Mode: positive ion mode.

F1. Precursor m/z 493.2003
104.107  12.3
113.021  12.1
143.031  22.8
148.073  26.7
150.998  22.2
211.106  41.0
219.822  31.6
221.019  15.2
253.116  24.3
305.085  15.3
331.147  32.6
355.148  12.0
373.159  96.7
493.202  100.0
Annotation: [M+Na]+ of C18H34N2O12; a weak lead is O=C(O)C(CCCCNCC(=O)C(O)C(O)C(O)CO)NCC(=O)C(O)C(O)C(O)CO or something close to it. Another ion of the same compound would help confirm this. Retention 16 s.
Peak assignments: 104.107 C5H14NO+; 113.021 C3H6NaO3+; 143.031 C4H8NaO4+; 148.073 C7H11NNaO+; 211.106 C8H16N2NaO3+; 253.116 C10H18N2NaO4+; 305.085 C10H18NaO9+; 355.148 C14H24N2NaO7+; 373.159 C14H26N2NaO8+; 493.202 C18H34N2NaO12+ precursor

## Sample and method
The study covers: Botrytis cinerea, Bacillus subtilis
Acquired on: Q Exactive HF
Run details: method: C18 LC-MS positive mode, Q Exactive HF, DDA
Dataset: Botrytis-Bacillus - Interaction
